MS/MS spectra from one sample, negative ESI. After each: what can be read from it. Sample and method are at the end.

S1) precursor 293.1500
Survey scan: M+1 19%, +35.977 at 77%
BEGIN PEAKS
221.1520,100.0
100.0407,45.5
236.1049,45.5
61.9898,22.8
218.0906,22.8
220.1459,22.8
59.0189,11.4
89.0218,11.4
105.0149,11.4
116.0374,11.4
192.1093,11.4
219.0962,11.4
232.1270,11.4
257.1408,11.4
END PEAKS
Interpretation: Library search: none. Candidate ion formulas, none certain: C15H21N2O4- (score 0.64, explains 63%). Assuming C15H21N2O4-: main product ions: 116.0374 C4H6NO3-, 100.0407 C4H6NO2-. RT 4.1 min.

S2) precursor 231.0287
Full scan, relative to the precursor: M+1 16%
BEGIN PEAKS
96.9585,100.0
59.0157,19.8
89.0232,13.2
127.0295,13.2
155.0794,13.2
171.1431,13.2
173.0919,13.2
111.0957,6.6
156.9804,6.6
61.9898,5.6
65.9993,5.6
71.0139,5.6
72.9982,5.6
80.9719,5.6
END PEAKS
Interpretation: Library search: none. Candidate ion formulas, none certain: C7H8ClN4O3- (score 0.20, explains 49%). Fragments with one fitting formula: 71.0139 C3H3O2-, 59.0157 C2H3O2-. RT 4.2 min.

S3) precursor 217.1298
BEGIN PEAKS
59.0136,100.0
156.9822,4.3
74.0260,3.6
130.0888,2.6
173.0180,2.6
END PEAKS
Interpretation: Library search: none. No confident formula. The spectrum may be mixed. RT 4.2 min.

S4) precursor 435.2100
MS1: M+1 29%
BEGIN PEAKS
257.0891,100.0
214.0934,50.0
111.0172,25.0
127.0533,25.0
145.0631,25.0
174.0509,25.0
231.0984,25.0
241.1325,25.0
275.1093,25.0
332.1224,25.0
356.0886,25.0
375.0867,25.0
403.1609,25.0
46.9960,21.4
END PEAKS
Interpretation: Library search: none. No confident formula. RT 4.2 min.

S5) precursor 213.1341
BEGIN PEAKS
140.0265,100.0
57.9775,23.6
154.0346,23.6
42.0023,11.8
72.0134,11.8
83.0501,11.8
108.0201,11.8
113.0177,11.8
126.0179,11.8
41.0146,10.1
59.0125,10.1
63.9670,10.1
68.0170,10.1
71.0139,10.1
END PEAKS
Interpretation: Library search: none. No confident formula. RT 4.2 min.

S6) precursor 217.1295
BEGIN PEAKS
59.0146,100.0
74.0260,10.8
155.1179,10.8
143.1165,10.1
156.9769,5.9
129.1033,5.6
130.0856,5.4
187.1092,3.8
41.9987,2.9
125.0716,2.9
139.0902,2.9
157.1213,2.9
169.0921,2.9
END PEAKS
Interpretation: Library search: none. Candidate ion formulas, none certain: C8H17N4O3- (score 0.33, explains 62%). Fragments with one fitting formula: 59.0146 C2H3O2-. The spectrum may be mixed. RT 4.2 min.

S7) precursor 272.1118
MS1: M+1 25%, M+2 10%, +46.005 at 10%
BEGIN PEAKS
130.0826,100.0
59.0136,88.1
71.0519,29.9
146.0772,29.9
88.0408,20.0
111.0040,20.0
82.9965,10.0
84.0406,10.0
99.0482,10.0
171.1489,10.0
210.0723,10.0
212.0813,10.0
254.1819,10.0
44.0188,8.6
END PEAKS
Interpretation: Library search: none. No confident formula. Fragments with one fitting formula: 88.0408 C3H6NO2-, 59.0136 C2H3O2-. RT 4.3 min.

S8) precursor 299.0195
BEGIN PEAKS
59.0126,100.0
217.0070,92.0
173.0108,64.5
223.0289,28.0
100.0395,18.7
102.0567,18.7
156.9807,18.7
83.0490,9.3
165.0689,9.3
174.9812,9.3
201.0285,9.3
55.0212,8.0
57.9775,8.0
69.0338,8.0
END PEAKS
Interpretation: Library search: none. No confident formula. Fragments with one fitting formula: 102.0567 C4H8NO2-. The spectrum may be mixed. RT 4.3 min.

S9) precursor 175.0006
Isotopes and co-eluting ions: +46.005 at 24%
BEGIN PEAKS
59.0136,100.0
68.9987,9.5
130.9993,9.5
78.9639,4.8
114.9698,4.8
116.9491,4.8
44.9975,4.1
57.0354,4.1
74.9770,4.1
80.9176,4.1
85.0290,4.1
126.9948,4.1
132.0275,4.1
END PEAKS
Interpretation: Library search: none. Candidate ion formulas, none certain: C4H4ClN4O2- (score 0.13, explains 63%). RT 4.3 min.

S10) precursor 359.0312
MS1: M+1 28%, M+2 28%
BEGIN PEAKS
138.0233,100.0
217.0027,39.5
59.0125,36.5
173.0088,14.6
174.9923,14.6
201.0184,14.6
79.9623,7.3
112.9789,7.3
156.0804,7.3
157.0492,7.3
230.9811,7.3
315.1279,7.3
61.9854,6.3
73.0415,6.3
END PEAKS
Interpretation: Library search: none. Candidate ion formulas, none certain: C11H13N4O6P2- (score 0.09, explains 85%). Fragments with one fitting formula: 73.0415 C2H5N2O-. RT 4.3 min.

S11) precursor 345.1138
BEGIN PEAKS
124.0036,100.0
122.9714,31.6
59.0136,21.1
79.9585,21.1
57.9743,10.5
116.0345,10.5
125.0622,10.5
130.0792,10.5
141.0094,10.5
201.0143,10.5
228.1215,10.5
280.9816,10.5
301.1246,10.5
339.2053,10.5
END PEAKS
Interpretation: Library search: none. No confident formula. Fragments with one fitting formula: 59.0136 C2H3O2-. RT 4.3 min.

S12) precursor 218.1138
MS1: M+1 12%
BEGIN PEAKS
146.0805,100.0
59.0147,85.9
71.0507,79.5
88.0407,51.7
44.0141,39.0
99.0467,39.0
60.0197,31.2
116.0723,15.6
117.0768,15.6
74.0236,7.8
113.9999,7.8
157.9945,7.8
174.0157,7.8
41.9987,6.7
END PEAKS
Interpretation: C8H16N3O4-; most likely C8H17N3O4 as [M-H]-. No structure assigned. This scan alone may not settle the call. RT 4.4 min.
Annotated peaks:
- 116.0723 C5H10NO2-
- 99.0467 C5H7O2-
- 88.0407 C3H6NO2-
- 71.0507 C4H7O-
- 59.0147 C2H3O2-
- 44.0141 CH2NO-
- 41.9987 CNO-

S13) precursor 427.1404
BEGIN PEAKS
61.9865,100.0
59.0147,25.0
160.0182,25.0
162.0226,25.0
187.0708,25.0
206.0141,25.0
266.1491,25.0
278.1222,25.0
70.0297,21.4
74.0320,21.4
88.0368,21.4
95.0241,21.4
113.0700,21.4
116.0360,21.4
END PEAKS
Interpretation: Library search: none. No confident formula. Fragments with one fitting formula: 116.0360 C4H6NO3-, 70.0297 C3H4NO-, 59.0147 C2H3O2-. RT 4.4 min.

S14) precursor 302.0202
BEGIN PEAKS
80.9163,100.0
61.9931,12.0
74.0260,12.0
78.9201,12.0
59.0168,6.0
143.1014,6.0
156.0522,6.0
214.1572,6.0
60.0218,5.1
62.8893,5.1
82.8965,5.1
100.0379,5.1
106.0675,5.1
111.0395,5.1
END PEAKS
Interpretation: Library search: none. No confident formula. Fragments with one fitting formula: 74.0260 C2H4NO2-. RT 4.4 min.

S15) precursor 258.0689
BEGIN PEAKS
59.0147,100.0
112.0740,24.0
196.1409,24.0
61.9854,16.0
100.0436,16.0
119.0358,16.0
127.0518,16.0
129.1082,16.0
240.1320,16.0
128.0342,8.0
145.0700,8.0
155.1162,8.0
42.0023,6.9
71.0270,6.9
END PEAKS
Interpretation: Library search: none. No confident formula. Fragments with one fitting formula: 71.0270 C2H3N2O-. RT 4.4 min.

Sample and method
Species: Haliotis discus hannai
Acquired on: ABI Sciex 5600 TripleTOF
Sample metadata: treatment: 31 °C acute heat for 3 hours; acclimation: 30 °C for 62 days; method: negative ion mode, HILIC; material: hepatopancreas; chromatography: HILIC; Acquity UPLC BEH Amide (100 x 2.1mm, 1.7µm); heat exposure: group H exposure to 31°C for 3hours
Study: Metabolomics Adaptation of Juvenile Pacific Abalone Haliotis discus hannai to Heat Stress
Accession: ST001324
